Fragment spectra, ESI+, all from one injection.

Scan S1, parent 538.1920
{506.1925, 620} {341.1130, 339} {172.0394, 425}(C10H6NO2+) {166.0863, 999}(C9H12NO2+) {145.0496, 321}(C6H9O4+) {138.0914, 470} {127.0392, 628}(C6H7O3+) {110.0968, 392} {109.0287, 296}(C6H5O2+) {85.0290, 727}(C4H5O2+)
Tentative composition C25H32NO12+. CE 27.5.

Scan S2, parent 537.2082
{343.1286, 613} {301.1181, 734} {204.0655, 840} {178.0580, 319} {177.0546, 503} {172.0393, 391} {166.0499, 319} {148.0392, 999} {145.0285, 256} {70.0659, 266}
Formula candidates: C25H33N2O11+ (80% of fragment height). CE 27.5.

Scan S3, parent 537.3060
{127.0391, 565}(C6H7O3+) {109.0288, 434}(C6H5O2+) {107.0860, 537}(C8H11+) {105.0701, 577}(C8H9+) {95.0861, 450}(C7H11+) {85.0290, 999}(C4H5O2+) {84.0451, 621} {81.0705, 625}(C6H9+) {81.0342, 452}(C5H5O+) {69.0343, 519}(C4H5O+)
Tentative composition C29H45O9+. CE 27.5.

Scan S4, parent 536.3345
{518.3237, 41}(C26H49NO7P+ (H2O lost)) {184.0733, 999}(C5H15NO4P+) {124.9999, 208}(C2H6O4P+) {104.1073, 32} {98.9846, 26} {86.0970, 284}(C5H12N+) {71.0737, 24} {60.0816, 62}(C3H10N+)
C26H51NO8P+; most likely C26H50NO8P as [M+H]+. No structure assigned. CE 27.5.

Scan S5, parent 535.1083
{287.0547, 999}(C15H11O6+) {159.0289, 39} {127.0391, 83}(C6H7O3+) {109.0287, 65}(C6H5O2+) {97.0288, 40}(C5H5O2+) {87.0082, 51}(C3H3O3+) {85.0290, 113}(C4H5O2+) {81.0341, 78}(C5H5O+) {70.0659, 37} {69.0342, 63}(C4H5O+)
Likely UNII-Y21Y84KXUM, O=C(O)CC(=O)OCC1OC(Oc2c(-c3ccc(O)cc3)oc3cc(O)cc(O)c3c2=O)C(O)C(O)C1O or a close isomer (C24H22O14, [M+H]+). Class: Flavonoids. CE 27.5.
Candidates for C24H22O14 [M+H]+, with the chance of each: UNII-Y21Y84KXUM, O=C(O)CC(=O)OCC1OC(Oc2c(-c3ccc(O)cc3)oc3cc(O)cc(O)c3c2=O)C(O)C(O)C1O (0.75) | not listed (0.25)

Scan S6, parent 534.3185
{534.3195, 45}(C26H49NO8P+ precursor) {184.0733, 999}(C5H15NO4P+) {124.9999, 218}(C2H6O4P+) {104.1074, 47}(C5H14NO+) {98.9846, 28} {86.0970, 308}(C5H12N+) {71.0737, 32} {60.0816, 66}(C3H10N+)
Probably PC 18:2, C26H48NO8P, as [M+H]+. CE 27.5.

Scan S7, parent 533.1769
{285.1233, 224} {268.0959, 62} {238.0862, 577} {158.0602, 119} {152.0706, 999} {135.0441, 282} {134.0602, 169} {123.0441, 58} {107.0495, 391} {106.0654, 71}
Formula candidates: C25H29N2O11+ (88% of fragment height). Low-mass fragments fit 152.0706 C8H10NO2+, 123.0441 C7H7O2+, 107.0495 C7H7O+, 106.0654 C7H8N+. CE 27.5.

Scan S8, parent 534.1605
{372.1073, 338}(C19H18NO7+) {326.1019, 110}(C18H16NO5+) {248.0552, 113}(C12H10NO5+) {202.0497, 999}(C11H8NO3+) {184.0393, 120}(C11H6NO2+) {177.0545, 513}(C10H9O3+) {146.0599, 54}(C9H8NO+) {145.0283, 192}(C9H5O2+) {117.0337, 75}(C8H5O+) {85.0289, 57}(C4H5O2+)
C25H28NO12+; most likely C25H27NO12 as [M+H]+. No structure assigned. CE 27.5.
Candidates, with the chance of each: CCOC(=O)C(O)C(O)(C(=O)C=Cc1ccc(O)c(OC)c1)C(=O)OC(=O)C=Cc1ccc(O)c(O)c1 as [M+NH4]+ (0.07) | Oleracein B, COc1cc(C=CC(=O)N2c3cc(OC4OC(CO)C(O)C(O)C4O)c(O)cc3CC2C(=O)O)ccc1O as [M+H]+ (0.04) | not listed (0.89)

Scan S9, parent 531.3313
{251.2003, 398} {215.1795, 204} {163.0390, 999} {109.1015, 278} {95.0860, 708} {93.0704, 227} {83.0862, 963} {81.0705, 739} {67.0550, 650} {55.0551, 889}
Low-mass fragments fit 109.1015 C8H13+, 95.0860 C7H11+, 93.0704 C7H9+. CE 27.5.

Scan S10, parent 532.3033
{532.3030, 42}(C26H47NO8P+ precursor) {184.0733, 999}(C5H15NO4P+) {124.9999, 211}(C2H6O4P+) {104.1074, 34} {98.9846, 33} {86.0970, 305}(C5H12N+) {71.0737, 31} {60.0816, 64}(C3H10N+)
A weak lead: PC 18:3, C26H46NO8P, [M+H]+. CE 27.5.

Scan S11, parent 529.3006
{349.2372, 999}(C21H33O4+) {275.2004, 674}(C18H27O2+) {131.0855, 143}(C10H11+) {105.0704, 217}(C8H9+) {95.0861, 200}(C7H11+) {93.0703, 253}(C7H9+) {91.0547, 188}(C7H7+) {81.0705, 275}(C6H9+) {79.0549, 145}(C6H7+) {67.0551, 170}(C5H7+)
C27H45O10+; most likely C27H44O10 as [M+H]+. No structure assigned. CE 27.5.

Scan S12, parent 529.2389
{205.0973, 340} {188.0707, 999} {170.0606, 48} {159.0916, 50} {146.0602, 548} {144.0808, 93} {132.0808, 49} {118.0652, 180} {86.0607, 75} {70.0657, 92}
Formula candidates: C24H37N2O11+ (72% of fragment height). Low-mass fragments fit 144.0808 C10H10N+, 118.0652 C8H8N+, 86.0607 C4H8NO+. CE 27.5.

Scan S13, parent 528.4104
{311.2580, 438} {177.1123, 232}(C8H17O4+) {133.0860, 460}(C6H13O3+) {89.0603, 999}(C4H9O2+) {85.1019, 220}(C6H13+) {83.0862, 129}(C6H11+) {81.0341, 127}(C5H5O+) {71.0863, 276}(C5H11+) {57.0707, 315}(C4H9+) {55.0551, 130}(C4H7+)
Tentatively CCCCCCCCCCOCCOCCOCCOCCOCCOCCOCCOCCO or a related isomer (C26H54O9, [M+NH4]+). CE 27.5.
Candidates for C26H54O9 [M+NH4]+, with the chance of each: CCCCCCCCCCOCCOCCOCCOCCOCCOCCOCCOCCO (0.67) | not listed (0.33)

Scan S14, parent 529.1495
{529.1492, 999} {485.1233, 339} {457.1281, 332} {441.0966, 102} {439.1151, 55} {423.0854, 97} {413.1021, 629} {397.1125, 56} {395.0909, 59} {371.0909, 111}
Formula candidates: C22H29N2O11S+ (97% of fragment height). CE 27.5.

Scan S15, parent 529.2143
{512.1876, 944}(C22H30N3O11+ (NH3 lost)) {350.1346, 999}(C16H20N3O6+) {307.1288, 796}(C15H19N2O5+) {263.1390, 127}(C14H19N2O3+) {216.0767, 141}(C11H10N3O2+) {191.0815, 942}(C10H11N2O2+) {147.0917, 173}(C9H11N2+) {85.0290, 203}(C4H5O2+) {70.0659, 141}(C4H8N+) {69.0342, 183}(C4H5O+)
C22H33N4O11+; most likely C22H29N3O11 as [M+NH4]+. No structure assigned. CE 27.5.

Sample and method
Organism listed for the study: Portulaca oleracea
Instrument: Q Exactive
Project: Reference metabolome of Portulaca oleracea, several tissues, redundant spectra removed
